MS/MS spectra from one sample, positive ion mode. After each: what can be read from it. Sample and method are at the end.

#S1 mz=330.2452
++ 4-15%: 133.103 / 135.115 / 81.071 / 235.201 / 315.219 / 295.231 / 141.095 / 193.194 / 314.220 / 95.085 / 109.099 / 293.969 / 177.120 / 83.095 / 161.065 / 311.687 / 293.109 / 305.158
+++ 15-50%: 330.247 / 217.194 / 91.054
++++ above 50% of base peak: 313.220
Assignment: Losses from the precursor: NH3 to 313.220. Small ions: 91.054 C7H7+. Commonly read as 91.054 (benzyl or tropylium), though other structures fit. Candidate ion formulas, none certain: C18H36NO2S+, score 0.31. Retention 392 s.

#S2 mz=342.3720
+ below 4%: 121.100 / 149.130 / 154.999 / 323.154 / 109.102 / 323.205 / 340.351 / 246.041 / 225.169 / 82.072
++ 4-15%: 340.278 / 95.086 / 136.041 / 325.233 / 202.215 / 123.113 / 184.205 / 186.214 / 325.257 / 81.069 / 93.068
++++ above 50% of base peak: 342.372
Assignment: Small ions: 109.102 C8H13+, 95.086 C7H11+. Retention 392 s.

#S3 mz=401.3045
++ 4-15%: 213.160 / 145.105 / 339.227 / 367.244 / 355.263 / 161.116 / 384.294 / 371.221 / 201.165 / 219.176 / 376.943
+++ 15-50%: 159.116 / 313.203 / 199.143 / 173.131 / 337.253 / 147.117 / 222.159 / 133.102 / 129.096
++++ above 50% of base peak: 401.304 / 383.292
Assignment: Composition C26H41O3+; not identified further. Retention 393 s.

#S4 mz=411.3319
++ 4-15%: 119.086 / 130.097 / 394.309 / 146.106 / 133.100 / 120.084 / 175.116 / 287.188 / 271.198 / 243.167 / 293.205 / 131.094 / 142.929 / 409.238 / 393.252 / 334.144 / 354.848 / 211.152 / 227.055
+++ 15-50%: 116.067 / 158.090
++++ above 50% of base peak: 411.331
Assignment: Composition C22H43N4O3+; not identified further. A better scan would help confirm this. Retention 395 s.

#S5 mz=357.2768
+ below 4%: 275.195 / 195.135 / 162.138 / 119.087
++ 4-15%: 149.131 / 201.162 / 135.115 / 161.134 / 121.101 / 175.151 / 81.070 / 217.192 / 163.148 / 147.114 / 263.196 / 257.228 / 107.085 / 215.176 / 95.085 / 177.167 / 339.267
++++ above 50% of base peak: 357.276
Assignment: Composition C24H37O2+; not identified further. Retention 396 s.

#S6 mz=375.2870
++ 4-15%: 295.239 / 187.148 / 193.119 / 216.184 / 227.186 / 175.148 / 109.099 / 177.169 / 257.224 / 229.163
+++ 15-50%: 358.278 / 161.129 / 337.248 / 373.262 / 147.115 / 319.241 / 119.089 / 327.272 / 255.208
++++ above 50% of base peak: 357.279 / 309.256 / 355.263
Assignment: Composition C24H39O3+; not identified further. Retention 399 s.

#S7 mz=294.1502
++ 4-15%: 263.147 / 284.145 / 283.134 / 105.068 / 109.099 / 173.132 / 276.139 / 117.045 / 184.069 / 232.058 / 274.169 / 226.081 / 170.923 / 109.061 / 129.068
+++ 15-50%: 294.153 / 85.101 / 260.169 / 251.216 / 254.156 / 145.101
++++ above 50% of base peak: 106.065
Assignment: Candidate ion formulas, none certain: C16H24NO2S+, score 0.79. Top candidate: [M+H]+ of C16H23NO2S. If C16H24NO2S+: peaks explained: 276.139 C16H22NOS+, 173.132 C13H17+, 145.101 C11H13+, 129.068 C10H9+, 109.099 C8H13+, 106.065 C7H8N+, 105.068 C8H9+, 85.101 C6H13+. Retention 399 s.

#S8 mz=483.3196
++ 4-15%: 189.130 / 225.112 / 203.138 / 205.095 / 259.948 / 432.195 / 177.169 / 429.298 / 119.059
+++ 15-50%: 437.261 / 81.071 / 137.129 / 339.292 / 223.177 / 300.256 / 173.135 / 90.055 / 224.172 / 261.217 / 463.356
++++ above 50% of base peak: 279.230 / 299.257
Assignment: A weak lead: PE-Cer 20:0;O3, C22H47N2O7P, [M+H]+. A better scan would help confirm this. Retention 401 s.
Peak assignments: 90.055 = C3H8NO2+ | 119.059 = C7H7N2+ | 203.138 = C9H19N2O3+ | 205.095 = C11H13N2O2+ | 261.217 = C13H29N2O3+ | 299.257 = C18H35O3+ | 429.298 = C20H46O7P+ | 437.261 = C21H42O7P+

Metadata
Species: Mus musculus
Instrument: maXis
Preparation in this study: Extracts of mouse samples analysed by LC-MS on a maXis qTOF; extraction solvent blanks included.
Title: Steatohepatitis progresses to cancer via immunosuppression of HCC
